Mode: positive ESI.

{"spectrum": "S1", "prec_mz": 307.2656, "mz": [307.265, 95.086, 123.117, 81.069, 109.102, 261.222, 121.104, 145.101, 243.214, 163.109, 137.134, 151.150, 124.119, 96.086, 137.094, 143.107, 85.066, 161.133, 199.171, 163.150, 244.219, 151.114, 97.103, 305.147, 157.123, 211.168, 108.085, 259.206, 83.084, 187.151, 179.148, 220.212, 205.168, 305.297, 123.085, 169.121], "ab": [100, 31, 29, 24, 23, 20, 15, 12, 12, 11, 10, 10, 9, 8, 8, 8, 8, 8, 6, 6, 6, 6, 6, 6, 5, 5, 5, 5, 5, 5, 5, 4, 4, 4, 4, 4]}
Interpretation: A weak lead: FA 18:3 ethyl ester, C20H34O2, [M+H]+. (p = 0.51). It comes off at 11.2 min.
Peak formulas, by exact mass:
  m/z 307.265 C20H35O2+ precursor
  m/z 261.222 C18H29O+ (loss of C2H6O)
  m/z 259.206 C18H27O+ (loss of C2H8O)
  m/z 243.214 C18H27+ (loss of C2H8O2)
  m/z 211.168 C13H23O2+ (loss of C7H12)
  m/z 199.171 C12H23O2+
  m/z 169.121 C10H17O2+
  m/z 163.150 C12H19+
  m/z 161.133 C12H17+
  m/z 157.123 C9H17O2+
  m/z 151.150 C11H19+
  m/z 151.114 C10H15O+
  m/z 145.101 C11H13+
  m/z 143.107 C8H15O2+
  m/z 137.134 C10H17+
  m/z 123.117 C9H15+
  m/z 121.104 C9H13+
  m/z 109.102 C8H13+
  m/z 97.103 C7H13+
  m/z 95.086 C7H11+
  m/z 85.066 C5H9O+
  m/z 81.069 C6H9+

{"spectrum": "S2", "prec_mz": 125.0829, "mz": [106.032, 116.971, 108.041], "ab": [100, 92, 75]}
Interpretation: Likely inorganic or metal-containing ion. A better scan would help confirm this. (p = 0.73). It comes off at 11.2 min.

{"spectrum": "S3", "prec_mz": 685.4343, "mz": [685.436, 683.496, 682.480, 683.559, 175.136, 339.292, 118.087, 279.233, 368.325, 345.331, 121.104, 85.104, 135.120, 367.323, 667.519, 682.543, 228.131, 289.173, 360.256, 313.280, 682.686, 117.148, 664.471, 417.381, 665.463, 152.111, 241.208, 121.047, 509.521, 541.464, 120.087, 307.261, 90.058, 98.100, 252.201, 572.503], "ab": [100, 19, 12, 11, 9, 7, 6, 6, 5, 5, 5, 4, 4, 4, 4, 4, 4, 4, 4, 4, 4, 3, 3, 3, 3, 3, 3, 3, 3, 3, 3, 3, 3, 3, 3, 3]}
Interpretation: Best ion formula, uncertain: C42H63NaO4P+. This ion alone may not settle the call. It comes off at 11.2 min.

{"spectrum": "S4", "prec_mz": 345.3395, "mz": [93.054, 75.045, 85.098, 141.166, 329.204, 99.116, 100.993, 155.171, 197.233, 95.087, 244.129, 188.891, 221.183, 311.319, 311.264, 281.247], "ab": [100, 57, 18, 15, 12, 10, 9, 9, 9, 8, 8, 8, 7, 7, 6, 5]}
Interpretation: Likely the lipid MG O-18:0 (C21H44O3, [M+H]+). A better scan would help confirm this. (p = 0.80). It comes off at 11.2 min.
Peak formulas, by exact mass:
  m/z 141.166 C10H21+
  m/z 99.116 C7H15+
  m/z 95.087 C7H11+
  m/z 93.054 C3H9O3+
  m/z 75.045 C3H7O2+

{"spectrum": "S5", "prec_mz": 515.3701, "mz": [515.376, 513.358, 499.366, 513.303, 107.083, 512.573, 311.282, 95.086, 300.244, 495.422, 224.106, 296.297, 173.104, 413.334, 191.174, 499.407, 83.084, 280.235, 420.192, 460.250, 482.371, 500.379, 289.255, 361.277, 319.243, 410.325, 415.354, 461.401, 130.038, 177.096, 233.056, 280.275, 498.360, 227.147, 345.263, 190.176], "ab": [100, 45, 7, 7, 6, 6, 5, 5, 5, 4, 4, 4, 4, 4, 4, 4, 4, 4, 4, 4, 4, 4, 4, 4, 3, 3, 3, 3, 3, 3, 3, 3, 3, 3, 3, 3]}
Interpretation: Best ion formula, uncertain: C30H52NaO5+. A better scan would help confirm this. It comes off at 11.1 min.

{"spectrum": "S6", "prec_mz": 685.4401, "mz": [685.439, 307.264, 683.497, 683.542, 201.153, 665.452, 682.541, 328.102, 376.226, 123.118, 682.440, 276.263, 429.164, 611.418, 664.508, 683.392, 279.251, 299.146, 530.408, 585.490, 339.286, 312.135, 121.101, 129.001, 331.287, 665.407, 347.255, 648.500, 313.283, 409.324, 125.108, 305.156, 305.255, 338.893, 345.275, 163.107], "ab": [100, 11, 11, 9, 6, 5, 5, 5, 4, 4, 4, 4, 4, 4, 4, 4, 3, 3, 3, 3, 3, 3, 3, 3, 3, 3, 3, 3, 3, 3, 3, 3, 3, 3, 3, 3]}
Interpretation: Best ion formula, uncertain: C42H63NaO4P+. This ion alone may not settle the call. It comes off at 11.1 min.

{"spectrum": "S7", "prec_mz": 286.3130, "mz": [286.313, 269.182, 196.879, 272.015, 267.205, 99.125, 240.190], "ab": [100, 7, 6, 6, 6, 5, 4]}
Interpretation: Best ion formula, uncertain: C18H40NO+. A better scan would help confirm this. It comes off at 11.3 min.

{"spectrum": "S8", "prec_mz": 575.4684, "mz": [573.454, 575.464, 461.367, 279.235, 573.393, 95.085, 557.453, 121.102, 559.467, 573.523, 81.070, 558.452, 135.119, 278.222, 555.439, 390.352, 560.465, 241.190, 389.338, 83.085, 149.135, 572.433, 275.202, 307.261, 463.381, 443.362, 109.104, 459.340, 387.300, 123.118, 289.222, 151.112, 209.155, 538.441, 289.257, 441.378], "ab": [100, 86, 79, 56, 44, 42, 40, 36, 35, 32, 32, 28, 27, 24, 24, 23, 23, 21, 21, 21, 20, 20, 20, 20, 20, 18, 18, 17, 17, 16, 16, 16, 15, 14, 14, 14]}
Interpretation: Best ion formula, uncertain: C36H63O5+. A better scan would help confirm this. (p = 0.68). It comes off at 11.3 min.
Peak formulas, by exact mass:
  m/z 575.464 C36H63O5+ precursor
  m/z 557.453 C36H61O4+ (loss of H2O)
  m/z 463.381 C29H51O4+
  m/z 461.367 C29H49O4+
  m/z 441.378 C30H49O2+
  m/z 307.261 C20H35O2+
  m/z 289.257 C20H33O+
  m/z 279.235 C18H31O2+
  m/z 275.202 C18H27O2+
  m/z 209.155 C13H21O2+
  m/z 151.112 C10H15O+
  m/z 149.135 C11H17+
  m/z 135.119 C10H15+
  m/z 123.118 C9H15+
  m/z 121.102 C9H13+
  m/z 95.085 C7H11+
  m/z 83.085 C6H11+
  m/z 81.070 C6H9+

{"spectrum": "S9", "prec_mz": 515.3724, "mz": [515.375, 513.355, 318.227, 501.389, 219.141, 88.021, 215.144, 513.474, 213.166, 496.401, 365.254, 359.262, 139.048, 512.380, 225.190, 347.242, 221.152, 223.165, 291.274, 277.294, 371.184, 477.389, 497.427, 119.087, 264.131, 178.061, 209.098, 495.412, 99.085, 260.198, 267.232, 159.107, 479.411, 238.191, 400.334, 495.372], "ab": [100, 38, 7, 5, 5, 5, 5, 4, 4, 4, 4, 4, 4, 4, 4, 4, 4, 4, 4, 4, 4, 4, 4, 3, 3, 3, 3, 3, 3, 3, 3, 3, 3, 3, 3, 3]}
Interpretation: Best ion formula, uncertain: C30H52NaO5+. A better scan would help confirm this. It comes off at 11.0 min.

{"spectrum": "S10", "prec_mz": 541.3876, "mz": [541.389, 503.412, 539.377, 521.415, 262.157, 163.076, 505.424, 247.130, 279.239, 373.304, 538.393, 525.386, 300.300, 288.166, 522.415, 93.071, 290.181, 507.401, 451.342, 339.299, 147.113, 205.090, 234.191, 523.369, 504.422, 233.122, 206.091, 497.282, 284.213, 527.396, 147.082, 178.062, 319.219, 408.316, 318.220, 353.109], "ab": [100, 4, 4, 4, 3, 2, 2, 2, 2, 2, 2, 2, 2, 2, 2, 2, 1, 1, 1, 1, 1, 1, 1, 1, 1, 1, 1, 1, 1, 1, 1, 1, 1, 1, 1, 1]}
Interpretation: Best ion formula, uncertain: C34H53O5+. A better scan would help confirm this. It comes off at 11.3 min.

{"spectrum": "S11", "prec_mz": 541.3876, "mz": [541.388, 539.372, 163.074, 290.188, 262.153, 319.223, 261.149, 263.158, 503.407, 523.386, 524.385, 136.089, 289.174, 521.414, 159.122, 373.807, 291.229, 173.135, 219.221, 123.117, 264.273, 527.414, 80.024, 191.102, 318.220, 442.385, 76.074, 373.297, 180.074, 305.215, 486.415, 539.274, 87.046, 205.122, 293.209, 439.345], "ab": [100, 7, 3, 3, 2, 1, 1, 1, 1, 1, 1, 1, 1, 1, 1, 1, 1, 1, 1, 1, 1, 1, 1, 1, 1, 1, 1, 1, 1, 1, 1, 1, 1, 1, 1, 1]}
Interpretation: Best ion formula, uncertain: C34H53O5+. A better scan would help confirm this. It comes off at 11.2 min.

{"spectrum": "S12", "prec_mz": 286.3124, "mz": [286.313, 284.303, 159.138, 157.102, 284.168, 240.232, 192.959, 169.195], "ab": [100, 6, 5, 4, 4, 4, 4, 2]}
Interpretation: Best ion formula, uncertain: C18H40NO+. A better scan would help confirm this. It comes off at 11.3 min.

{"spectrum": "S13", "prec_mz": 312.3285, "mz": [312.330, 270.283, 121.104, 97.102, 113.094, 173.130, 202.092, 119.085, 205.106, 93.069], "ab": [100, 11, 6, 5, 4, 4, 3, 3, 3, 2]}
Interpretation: Best ion formula, uncertain: C20H42NO+. A better scan would help confirm this. It comes off at 11.1 min.

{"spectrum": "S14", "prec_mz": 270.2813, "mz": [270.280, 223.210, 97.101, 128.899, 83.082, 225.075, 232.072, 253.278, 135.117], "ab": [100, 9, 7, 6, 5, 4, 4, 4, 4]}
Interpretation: Best ion formula, uncertain: C17H36NO+. A better scan would help confirm this. It comes off at 11.2 min.

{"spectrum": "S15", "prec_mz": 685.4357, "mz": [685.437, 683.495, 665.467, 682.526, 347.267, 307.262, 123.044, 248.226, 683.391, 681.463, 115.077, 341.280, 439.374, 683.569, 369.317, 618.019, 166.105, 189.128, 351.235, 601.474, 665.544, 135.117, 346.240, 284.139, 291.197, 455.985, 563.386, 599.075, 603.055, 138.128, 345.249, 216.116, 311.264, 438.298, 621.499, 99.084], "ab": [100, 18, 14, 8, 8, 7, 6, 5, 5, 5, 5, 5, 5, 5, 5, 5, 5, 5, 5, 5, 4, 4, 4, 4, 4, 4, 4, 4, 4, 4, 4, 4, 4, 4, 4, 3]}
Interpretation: Best ion formula, uncertain: C42H63NaO4P+. This ion alone may not settle the call. It comes off at 11.1 min.

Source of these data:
Organism: Mus musculus
Acquired on: maXis
Sample metadata: treatment: high-fat diet; method: reverse phase C18, ESI positive, maXis Impact HD; material: feces; genotype: Cd8a knockout; antibiotics: none; time: 11 months; extract: ethanol-water (9:1); health: NASH, HCC, CD8KO; strain: C57Bl/6
Project: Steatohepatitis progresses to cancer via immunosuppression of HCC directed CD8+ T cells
